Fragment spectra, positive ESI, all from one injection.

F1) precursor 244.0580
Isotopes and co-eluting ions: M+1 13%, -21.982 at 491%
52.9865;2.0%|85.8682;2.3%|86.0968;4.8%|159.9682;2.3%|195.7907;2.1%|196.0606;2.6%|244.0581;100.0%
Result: Ion formula probably C11H11NNaO4+. This ion alone may not settle the call. RT = 497 s CE 30.

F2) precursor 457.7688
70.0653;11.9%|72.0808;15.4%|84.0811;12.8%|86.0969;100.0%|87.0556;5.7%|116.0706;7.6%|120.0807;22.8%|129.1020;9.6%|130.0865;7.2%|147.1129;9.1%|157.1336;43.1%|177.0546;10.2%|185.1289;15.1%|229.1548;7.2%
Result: Small ions: 157.1336 C8H17N2O+, 147.1129 C6H15N2O2+, 130.0865 C6H12NO2+, 129.1020 C6H13N2O+, 120.0807 C8H10N+, 116.0706 C5H10NO2+, 87.0556 C3H7N2O+, 86.0969 C5H12N+, 84.0811 C5H10N+, 72.0808 C4H10N+, 70.0653 C4H8N+. Possible markers: 120.0807 (phenylalanine immonium). Formula: undetermined. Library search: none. The spectrum may be mixed. RT = 498 s CE 30.

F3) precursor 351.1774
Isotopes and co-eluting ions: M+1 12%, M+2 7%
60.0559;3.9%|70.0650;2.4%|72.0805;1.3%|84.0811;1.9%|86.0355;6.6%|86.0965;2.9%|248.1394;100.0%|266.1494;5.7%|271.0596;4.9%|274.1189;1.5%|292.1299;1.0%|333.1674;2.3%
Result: Formula: undetermined. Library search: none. RT = 498 s CE 30.

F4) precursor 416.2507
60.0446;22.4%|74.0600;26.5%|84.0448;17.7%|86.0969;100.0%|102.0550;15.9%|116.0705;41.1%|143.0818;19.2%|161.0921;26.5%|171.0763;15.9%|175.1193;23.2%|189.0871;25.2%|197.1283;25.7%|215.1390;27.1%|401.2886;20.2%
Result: C18H34N5O6+; most likely C18H33N5O6 as [M+H]+. No structure assigned. Likely class: Polypeptides. A better scan would help confirm this. Confidence 0.87. The spectrum may be mixed. RT = 498 s CE 30.
Peaks:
- 215.1390: C10H19N2O3+
- 197.1283: C10H17N2O2+
- 189.0871: C7H13N2O4+
- 175.1193: C6H15N4O2+
- 171.0763: C7H11N2O3+
- 161.0921: C6H13N2O3+
- 143.0818: C6H11N2O2+
- 116.0705: C5H10NO2+
- 102.0550: C4H8NO2+
- 86.0969: C5H12N+
- 84.0448: C4H6NO+
- 74.0600: C3H8NO+
- 60.0446: C2H6NO+

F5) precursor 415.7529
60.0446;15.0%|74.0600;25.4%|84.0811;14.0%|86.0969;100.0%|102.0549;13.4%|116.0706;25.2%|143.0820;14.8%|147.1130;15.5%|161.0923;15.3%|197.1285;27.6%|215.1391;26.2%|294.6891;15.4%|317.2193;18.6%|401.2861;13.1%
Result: Small ions: 161.0923 C6H13N2O3+, 147.1130 C6H15N2O2+, 143.0820 C6H11N2O2+, 116.0706 C5H10NO2+, 102.0549 C4H8NO2+, 86.0969 C5H12N+, 84.0811 C5H10N+, 74.0600 C3H8NO+, 60.0446 C2H6NO+. Possible markers: 86.0969 (leucine or isoleucine immonium). Formula: undetermined. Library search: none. The spectrum may be mixed. RT = 498 s CE 30.

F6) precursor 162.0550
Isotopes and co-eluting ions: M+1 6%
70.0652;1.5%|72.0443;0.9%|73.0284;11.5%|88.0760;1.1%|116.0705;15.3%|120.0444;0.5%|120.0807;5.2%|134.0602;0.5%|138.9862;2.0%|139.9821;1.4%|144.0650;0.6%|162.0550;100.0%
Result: Ion formula C9H8NO2+; adduct and structure open. RT = 499 s CE 30.

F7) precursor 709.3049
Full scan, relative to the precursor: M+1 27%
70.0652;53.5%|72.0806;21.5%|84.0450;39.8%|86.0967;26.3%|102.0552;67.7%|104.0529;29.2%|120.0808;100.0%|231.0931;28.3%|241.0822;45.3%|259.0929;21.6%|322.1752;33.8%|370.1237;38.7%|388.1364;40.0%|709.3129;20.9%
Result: Small ions: 120.0808 C8H10N+, 102.0552 C4H8NO2+, 86.0967 C5H12N+, 84.0450 C4H6NO+, 72.0806 C4H10N+, 70.0652 C4H8N+. Possible markers: 120.0808 (phenylalanine immonium), 86.0967 (leucine or isoleucine immonium), 84.0450 (glutamate or glutamine fragment). Formula: undetermined. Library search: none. RT = 500 s CE 30.

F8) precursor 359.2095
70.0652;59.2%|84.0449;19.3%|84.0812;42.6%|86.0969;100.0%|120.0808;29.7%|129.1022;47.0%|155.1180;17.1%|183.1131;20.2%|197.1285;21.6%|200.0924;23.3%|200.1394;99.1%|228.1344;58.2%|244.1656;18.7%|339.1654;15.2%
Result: Small ions: 155.1180 C8H15N2O+, 129.1022 C6H13N2O+, 120.0808 C8H10N+, 86.0969 C5H12N+, 84.0812 C5H10N+, 84.0449 C4H6NO+, 70.0652 C4H8N+. Possible markers: 120.0808 (phenylalanine immonium), 86.0969 (leucine or isoleucine immonium), 84.0812 (lysine or pipecolate immonium). Formula: undetermined. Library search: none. The spectrum may be mixed. RT = 501 s CE 30.

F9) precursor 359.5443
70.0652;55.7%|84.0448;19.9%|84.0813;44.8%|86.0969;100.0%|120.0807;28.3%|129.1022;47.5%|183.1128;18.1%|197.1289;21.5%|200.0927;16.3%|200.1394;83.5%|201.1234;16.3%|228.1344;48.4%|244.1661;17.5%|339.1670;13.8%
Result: Small ions: 129.1022 C6H13N2O+, 120.0807 C8H10N+, 86.0969 C5H12N+, 84.0813 C5H10N+, 84.0448 C4H6NO+, 70.0652 C4H8N+. Possible markers: 120.0807 (phenylalanine immonium), 86.0969 (leucine or isoleucine immonium), 84.0813 (lysine or pipecolate immonium). Formula: undetermined. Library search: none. The spectrum may be mixed. RT = 501 s CE 30.

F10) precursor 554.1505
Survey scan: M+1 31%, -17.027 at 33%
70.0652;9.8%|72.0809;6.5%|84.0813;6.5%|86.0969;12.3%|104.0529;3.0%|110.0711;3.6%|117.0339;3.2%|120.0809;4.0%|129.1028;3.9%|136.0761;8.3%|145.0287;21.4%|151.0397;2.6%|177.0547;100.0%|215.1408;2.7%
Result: C24H28NO14+; most likely C24H24O14 as [M+NH4]+. No structure assigned. Confidence 0.73. RT = 501 s CE 30.
Chance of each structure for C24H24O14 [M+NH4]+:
- COc1cc(C=CC(=O)OC(C(O)C(=O)O)C(O)C(OC(=O)c2ccc(O)c(OC)c2)C(=O)O)ccc1O (in silico) (0.07)
- COc1cc(C=CC(=O)OC(C(=O)O)C(O)C(O)C(OC(=O)c2ccc(O)c(OC)c2)C(=O)O)ccc1O (in silico) (0.06)
- something else (0.87)
Peaks:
- 177.0547: C10H9O3+
- 145.0287: C9H5O2+

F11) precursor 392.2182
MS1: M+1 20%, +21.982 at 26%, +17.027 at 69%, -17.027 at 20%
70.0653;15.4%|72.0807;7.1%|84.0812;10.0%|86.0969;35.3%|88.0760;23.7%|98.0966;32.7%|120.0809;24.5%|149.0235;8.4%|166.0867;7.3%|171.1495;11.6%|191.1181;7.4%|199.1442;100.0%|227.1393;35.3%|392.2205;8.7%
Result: Ion formula probably C20H30N3O5+. Confidence 0.62. RT = 501 s CE 30.
Peaks:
- 392.2205: C20H30N3O5+ (precursor)
- 227.1393: C11H19N2O3+
- 199.1442: C10H19N2O2+
- 191.1181: C11H15N2O+
- 171.1495: C9H19N2O+
- 166.0867: C9H12NO2+
- 149.0235: C8H5O3+
- 120.0809: C8H10N+
- 98.0966: C6H12N+
- 88.0760: C4H10NO+
- 86.0969: C5H12N+
- 84.0812: C5H10N+
- 72.0807: C4H10N+
- 70.0653: C4H8N+

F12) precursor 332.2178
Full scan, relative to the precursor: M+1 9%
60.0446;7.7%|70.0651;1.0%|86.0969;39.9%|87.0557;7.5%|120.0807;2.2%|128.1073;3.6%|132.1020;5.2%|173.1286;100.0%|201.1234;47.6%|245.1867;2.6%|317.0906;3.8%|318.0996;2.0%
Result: Tentatively Ser-Ile-Leu, CCC(C)C(NC(=O)C(N)CO)C(=O)NC(CC(C)C)C(=O)O or a related isomer (C15H29N3O5, [M+H]+). Likely class: Carboxylic acids and derivatives. Confidence 0.51. RT = 502 s CE 30.
Chance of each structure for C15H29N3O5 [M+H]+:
- Ser-Ile-Ile, CCC(C)C(NC(=O)C(NC(=O)C(N)CO)C(C)CC)C(=O)O (0.16)
- Ser-Ile-Leu, CCC(C)C(NC(=O)C(N)CO)C(=O)NC(CC(C)C)C(=O)O (0.10)
- Ser-Leu-Leu, CC(C)CC(NC(=O)C(CC(C)C)NC(=O)C(N)CO)C(=O)O (0.04)
- Ser-Leu-Ile, CCC(C)C(NC(=O)C(CC(C)C)NC(=O)C(N)CO)C(=O)O (0.04)
- something else (0.66)
Peaks:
- 201.1234: C9H17N2O3+
- 173.1286: C8H17N2O2+
- 132.1020: C6H14NO2+
- 87.0557: C3H7N2O+
- 86.0969: C5H12N+
- 60.0446: C2H6NO+

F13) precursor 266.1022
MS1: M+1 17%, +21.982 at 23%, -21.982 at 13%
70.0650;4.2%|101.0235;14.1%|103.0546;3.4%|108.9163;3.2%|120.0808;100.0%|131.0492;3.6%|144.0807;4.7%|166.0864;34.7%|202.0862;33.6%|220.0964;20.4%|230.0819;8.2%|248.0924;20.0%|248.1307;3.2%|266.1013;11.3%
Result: Likely N-succinyl-phenylalanine, O=C(O)CCC(=O)NC(Cc1ccccc1)C(=O)O (C13H15NO5, [M+H]+). Confidence 0.74. RT = 502 s CE 30.
Chance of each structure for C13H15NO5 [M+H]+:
- N-succinyl-phenylalanine, O=C(O)CCC(=O)NC(Cc1ccccc1)C(=O)O (0.74)
- something else (0.26)
Peaks:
- 266.1013: C13H16NO5+ (precursor)
- 248.0924: C13H14NO4+
- 230.0819: C13H12NO3+
- 220.0964: C12H14NO3+
- 202.0862: C12H12NO2+
- 166.0864: C9H12NO2+ (*NC(Cc1ccccc1)C(=O)O)
- 144.0807: C10H10N+
- 120.0808: C8H10N+ phenylalanine immonium
- 101.0235: C4H5O3+ (*C(=O)CCC(=O)O)
- 70.0650: C4H8N+

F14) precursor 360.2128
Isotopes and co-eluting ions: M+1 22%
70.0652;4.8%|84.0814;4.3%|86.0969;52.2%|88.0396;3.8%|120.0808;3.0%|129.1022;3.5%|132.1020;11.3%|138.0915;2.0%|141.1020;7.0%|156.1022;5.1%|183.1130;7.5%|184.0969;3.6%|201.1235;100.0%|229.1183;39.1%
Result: Tentatively Asp-Leu-Ile, CCC(C)C(NC(=O)C(CC(C)C)NC(=O)C(N)CC(=O)O)C(=O)O or a related isomer (C16H29N3O6, [M+H]+). Likely class: Polypeptides. Confidence 0.51. RT = 503 s CE 30.
Chance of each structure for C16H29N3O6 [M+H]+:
- Asp-Ile-Ile, CCC(C)C(NC(=O)C(NC(=O)C(N)CC(=O)O)C(C)CC)C(=O)O (0.11)
- Asp-Leu-Ile, CCC(C)C(NC(=O)C(CC(C)C)NC(=O)C(N)CC(=O)O)C(=O)O (0.08)
- Asp-Leu-Leu, CC(C)CC(NC(=O)C(CC(C)C)NC(=O)C(N)CC(=O)O)C(=O)O (0.07)
- Asp-Ile-Leu, CCC(C)C(NC(=O)C(N)CC(=O)O)C(=O)NC(CC(C)C)C(=O)O (0.07)
- something else (0.67)
Peaks:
- 229.1183: C10H17N2O4+
- 201.1235: C9H17N2O3+
- 183.1130: C9H15N2O2+
- 156.1022: C8H14NO2+
- 141.1020: C7H13N2O+
- 132.1020: C6H14NO2+
- 86.0969: C5H12N+
- 84.0814: C5H10N+
- 70.0652: C4H8N+

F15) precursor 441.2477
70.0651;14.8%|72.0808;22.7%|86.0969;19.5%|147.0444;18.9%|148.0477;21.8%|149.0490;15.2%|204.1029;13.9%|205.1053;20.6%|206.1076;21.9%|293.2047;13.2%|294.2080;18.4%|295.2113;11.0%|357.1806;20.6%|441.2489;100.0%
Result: Small ions: 86.0969 C5H12N+, 72.0808 C4H10N+, 70.0651 C4H8N+. Possible markers: 86.0969 (leucine or isoleucine immonium), 70.0651 (proline immonium). Formula: undetermined. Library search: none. RT = 503 s CE 30.

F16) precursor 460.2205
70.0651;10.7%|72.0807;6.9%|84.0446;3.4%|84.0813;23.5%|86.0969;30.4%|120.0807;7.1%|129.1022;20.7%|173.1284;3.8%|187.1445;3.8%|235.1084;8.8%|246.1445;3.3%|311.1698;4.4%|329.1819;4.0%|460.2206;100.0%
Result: Tentatively Dicoumaroyl Spermidine, O=C(C=Cc1ccc(O)cc1)NCCCCNCCCNC(=O)C=Cc1ccc(O)cc1 or a related isomer (C25H31N3O4, [M+Na]+). This ion alone may not settle the call. Confidence 0.60. The spectrum may be mixed. RT = 503 s CE 30.
Peaks:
- 460.2206: C25H31N3NaO4+ (precursor)
- 246.1445: C10H20N3O4+
- 235.1084: C12H15N2O3+
- 187.1445: C9H19N2O2+
- 173.1284: C8H17N2O2+
- 129.1022: C6H13N2O+
- 120.0807: C8H10N+
- 86.0969: C5H12N+
- 84.0813: C5H10N+
- 84.0446: C4H6NO+
- 72.0807: C4H10N+
- 70.0651: C4H8N+

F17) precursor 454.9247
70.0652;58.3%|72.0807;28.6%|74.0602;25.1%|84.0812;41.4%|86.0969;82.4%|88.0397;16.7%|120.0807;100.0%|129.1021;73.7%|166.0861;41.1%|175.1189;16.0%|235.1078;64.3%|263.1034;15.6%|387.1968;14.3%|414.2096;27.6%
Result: Small ions: 129.1021 C6H13N2O+, 120.0807 C8H10N+, 88.0397 C3H6NO2+, 86.0969 C5H12N+, 84.0812 C5H10N+, 74.0602 C3H8NO+, 72.0807 C4H10N+, 70.0652 C4H8N+. Possible markers: 120.0807 (phenylalanine immonium), 86.0969 (leucine or isoleucine immonium), 84.0812 (lysine or pipecolate immonium). Formula: undetermined. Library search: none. The spectrum may be mixed. RT = 504 s CE 30.

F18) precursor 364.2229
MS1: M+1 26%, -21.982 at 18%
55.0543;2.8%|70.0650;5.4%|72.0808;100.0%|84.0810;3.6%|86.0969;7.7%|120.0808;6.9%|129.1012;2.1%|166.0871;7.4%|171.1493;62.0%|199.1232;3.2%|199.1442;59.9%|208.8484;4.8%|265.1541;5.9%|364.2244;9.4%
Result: Likely Val-Val-Phe, CC(C)C(N)C(=O)NC(C(=O)NC(Cc1ccccc1)C(=O)O)C(C)C or a close isomer (C19H29N3O4, [M+H]+). Likely class: Polypeptides. Confidence 0.76. RT = 504 s CE 30.
Chance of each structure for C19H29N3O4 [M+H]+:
- Val-Val-Phe, CC(C)C(N)C(=O)NC(C(=O)NC(Cc1ccccc1)C(=O)O)C(C)C (0.76)
- something else (0.24)
Peaks:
- 364.2244: C19H30N3O4+ (precursor)
- 265.1541: C14H21N2O3+
- 199.1442: C10H19N2O2+
- 171.1493: C9H19N2O+
- 166.0871: C9H12NO2+
- 120.0808: C8H10N+
- 86.0969: C5H12N+
- 72.0808: C4H10N+
- 70.0650: C4H8N+

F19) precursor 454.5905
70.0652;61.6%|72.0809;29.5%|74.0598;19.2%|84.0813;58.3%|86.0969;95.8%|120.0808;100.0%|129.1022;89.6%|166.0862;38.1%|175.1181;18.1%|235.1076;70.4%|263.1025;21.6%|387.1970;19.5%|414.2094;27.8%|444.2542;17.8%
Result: Small ions: 129.1022 C6H13N2O+, 120.0808 C8H10N+, 86.0969 C5H12N+, 84.0813 C5H10N+, 74.0598 C3H8NO+, 72.0809 C4H10N+, 70.0652 C4H8N+. Possible markers: 120.0808 (phenylalanine immonium), 86.0969 (leucine or isoleucine immonium), 84.0813 (lysine or pipecolate immonium). Formula: undetermined. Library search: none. The spectrum may be mixed. RT = 504 s CE 30.

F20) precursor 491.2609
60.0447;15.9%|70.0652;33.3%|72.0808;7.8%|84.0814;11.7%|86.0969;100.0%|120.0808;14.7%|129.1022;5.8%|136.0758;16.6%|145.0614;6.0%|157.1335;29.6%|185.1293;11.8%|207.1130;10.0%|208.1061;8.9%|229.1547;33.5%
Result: Small ions: 157.1335 C8H17N2O+, 145.0614 C5H9N2O3+, 136.0758 C8H10NO+, 129.1022 C6H13N2O+, 120.0808 C8H10N+, 86.0969 C5H12N+, 84.0814 C5H10N+, 72.0808 C4H10N+, 70.0652 C4H8N+, 60.0447 C2H6NO+. Possible markers: 136.0758 (tyrosine immonium), 86.0969 (leucine or isoleucine immonium), 70.0652 (proline immonium). Ranked ion formulas (unconfirmed): C22H39N2O10+, score 0.16. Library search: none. The spectrum may be mixed. RT = 504 s CE 30.

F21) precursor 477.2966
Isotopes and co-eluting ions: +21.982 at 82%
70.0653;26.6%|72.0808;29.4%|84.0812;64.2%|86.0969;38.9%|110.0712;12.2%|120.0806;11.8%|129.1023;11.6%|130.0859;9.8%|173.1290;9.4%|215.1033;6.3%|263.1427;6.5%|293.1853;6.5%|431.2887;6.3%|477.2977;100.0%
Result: Ranked ion formulas (unconfirmed): C26H41N2O6+, score 0.60. If right, neutral C26H40N2O6, [M+H]+. If C26H41N2O6+: fragments: 293.1853 C16H25N2O3+, 215.1033 C9H15N2O4+, 173.1290 C8H17N2O2+, 130.0859 C6H12NO2+, 129.1023 C6H13N2O+, 120.0806 C8H10N+, 86.0969 C5H12N+, 84.0812 C5H10N+, 72.0808 C4H10N+, 70.0653 C4H8N+. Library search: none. RT = 505 s CE 30.

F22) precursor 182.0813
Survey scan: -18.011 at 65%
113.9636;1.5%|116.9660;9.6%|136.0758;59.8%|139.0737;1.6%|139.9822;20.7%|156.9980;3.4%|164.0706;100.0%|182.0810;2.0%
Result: C9H12NO3+; most likely C9H11NO3 as [M+H]+. No structure assigned. Confidence 0.85. RT = 507 s CE 30.
Chance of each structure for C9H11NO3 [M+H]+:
- Tyrosine, NC(Cc1ccc(O)cc1)C(=O)O (0.13)
- something else (0.87)
Peaks:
- 182.0810: C9H12NO3+ (precursor)
- 164.0706: C9H10NO2+
- 136.0758: C8H10NO+

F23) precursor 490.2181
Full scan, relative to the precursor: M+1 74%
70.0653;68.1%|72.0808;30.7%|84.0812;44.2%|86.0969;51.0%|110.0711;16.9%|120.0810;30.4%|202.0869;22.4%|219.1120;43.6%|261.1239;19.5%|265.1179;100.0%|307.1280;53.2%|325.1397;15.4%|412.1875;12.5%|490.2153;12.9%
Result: Small ions: 120.0810 C8H10N+, 110.0711 C5H8N3+, 86.0969 C5H12N+, 84.0812 C5H10N+, 72.0808 C4H10N+, 70.0653 C4H8N+. Possible markers: 120.0810 (phenylalanine immonium), 110.0711 (histidine immonium), 86.0969 (leucine or isoleucine immonium). Formula: undetermined. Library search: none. RT = 507 s CE 30.

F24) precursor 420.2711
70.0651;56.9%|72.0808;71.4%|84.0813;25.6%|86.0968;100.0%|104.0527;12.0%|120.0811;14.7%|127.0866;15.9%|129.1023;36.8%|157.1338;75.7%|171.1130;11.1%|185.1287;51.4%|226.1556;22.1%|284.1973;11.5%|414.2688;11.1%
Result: Small ions: 171.1130 C8H15N2O2+, 157.1338 C8H17N2O+, 129.1023 C6H13N2O+, 127.0866 C6H11N2O+, 120.0811 C8H10N+, 86.0968 C5H12N+, 84.0813 C5H10N+, 72.0808 C4H10N+, 70.0651 C4H8N+. Possible markers: 86.0968 (leucine or isoleucine immonium), 84.0813 (lysine or pipecolate immonium), 70.0651 (proline immonium). Formula: undetermined. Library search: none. RT = 507 s CE 30.

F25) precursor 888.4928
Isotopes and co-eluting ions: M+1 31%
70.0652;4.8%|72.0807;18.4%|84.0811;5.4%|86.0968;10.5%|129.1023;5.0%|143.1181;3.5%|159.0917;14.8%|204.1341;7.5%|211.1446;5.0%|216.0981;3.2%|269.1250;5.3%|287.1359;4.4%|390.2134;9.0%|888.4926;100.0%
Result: Ion formula probably C41H66N11O11+. Confidence 0.65. RT = 507 s CE 30.
Peaks:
- 888.4926: C41H66N11O11+ (precursor)
- 216.0981: C8H14N3O4+
- 211.1446: C11H19N2O2+
- 204.1341: C8H18N3O3+
- 159.0917: C10H11N2+
- 143.1181: C7H15N2O+
- 129.1023: C6H13N2O+
- 86.0968: C5H12N+
- 84.0811: C5H10N+
- 72.0807: C4H10N+
- 70.0652: C4H8N+

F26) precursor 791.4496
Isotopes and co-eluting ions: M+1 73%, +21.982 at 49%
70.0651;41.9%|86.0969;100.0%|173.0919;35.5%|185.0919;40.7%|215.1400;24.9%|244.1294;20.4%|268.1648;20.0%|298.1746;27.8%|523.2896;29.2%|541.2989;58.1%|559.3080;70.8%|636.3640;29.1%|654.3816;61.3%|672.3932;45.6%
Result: Small ions: 173.0919 C7H13N2O3+, 86.0969 C5H12N+, 70.0651 C4H8N+. Possible markers: 86.0969 (leucine or isoleucine immonium), 70.0651 (proline immonium). Formula: undetermined. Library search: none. RT = 507 s CE 30.

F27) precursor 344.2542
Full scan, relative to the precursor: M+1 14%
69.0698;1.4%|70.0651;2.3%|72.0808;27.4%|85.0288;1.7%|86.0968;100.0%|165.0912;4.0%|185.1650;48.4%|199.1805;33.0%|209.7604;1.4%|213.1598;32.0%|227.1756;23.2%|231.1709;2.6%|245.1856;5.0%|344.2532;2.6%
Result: Tentatively Val-Leu-Ile, CCC(C)C(NC(=O)C(CC(C)C)NC(=O)C(N)C(C)C)C(=O)O or a related isomer (C17H33N3O4, [M+H]+). Likely class: Polypeptides. Confidence 0.51. RT = 508 s CE 30.
Chance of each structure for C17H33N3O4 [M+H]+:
- Val-Ile-Ile, CCC(C)C(NC(=O)C(NC(=O)C(N)C(C)C)C(C)CC)C(=O)O (0.06)
- Val-Ile-Leu, CCC(C)C(NC(=O)C(N)C(C)C)C(=O)NC(CC(C)C)C(=O)O (0.04)
- Val-Leu-Ile, CCC(C)C(NC(=O)C(CC(C)C)NC(=O)C(N)C(C)C)C(=O)O (0.03)
- something else (0.87)
Peaks:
- 344.2532: C17H34N3O4+ (precursor)
- 245.1856: C12H25N2O3+
- 227.1756: C12H23N2O2+
- 213.1598: C11H21N2O2+
- 199.1805: C11H23N2O+
- 185.1650: C10H21N2O+
- 86.0968: C5H12N+
- 72.0808: C4H10N+

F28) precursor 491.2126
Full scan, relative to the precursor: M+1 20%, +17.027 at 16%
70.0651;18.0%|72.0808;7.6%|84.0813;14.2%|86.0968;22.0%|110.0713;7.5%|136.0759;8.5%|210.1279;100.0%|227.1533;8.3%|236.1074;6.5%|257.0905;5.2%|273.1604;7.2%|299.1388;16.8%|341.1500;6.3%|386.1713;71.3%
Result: Small ions: 136.0759 C8H10NO+, 110.0713 C5H8N3+, 86.0968 C5H12N+, 84.0813 C5H10N+, 72.0808 C4H10N+, 70.0651 C4H8N+. Possible markers: 86.0968 (leucine or isoleucine immonium), 70.0651 (proline immonium). Formula: undetermined. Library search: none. RT = 509 s CE 30.

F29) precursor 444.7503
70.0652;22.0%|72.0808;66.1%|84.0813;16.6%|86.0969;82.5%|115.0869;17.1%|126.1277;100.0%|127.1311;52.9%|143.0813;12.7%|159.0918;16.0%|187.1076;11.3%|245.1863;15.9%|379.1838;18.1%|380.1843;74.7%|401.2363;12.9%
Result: Small ions: 159.0918 C10H11N2+, 143.0813 C6H11N2O2+, 126.1277 C8H16N+, 115.0869 C5H11N2O+, 86.0969 C5H12N+, 84.0813 C5H10N+, 72.0808 C4H10N+, 70.0652 C4H8N+. Possible markers: 159.0918 (tryptophan immonium), 86.0969 (leucine or isoleucine immonium), 84.0813 (lysine or pipecolate immonium). Formula: undetermined. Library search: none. The spectrum may be mixed. RT = 510 s CE 30.

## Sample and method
Instrument: Thermo Q Exactive Orbitrap
Run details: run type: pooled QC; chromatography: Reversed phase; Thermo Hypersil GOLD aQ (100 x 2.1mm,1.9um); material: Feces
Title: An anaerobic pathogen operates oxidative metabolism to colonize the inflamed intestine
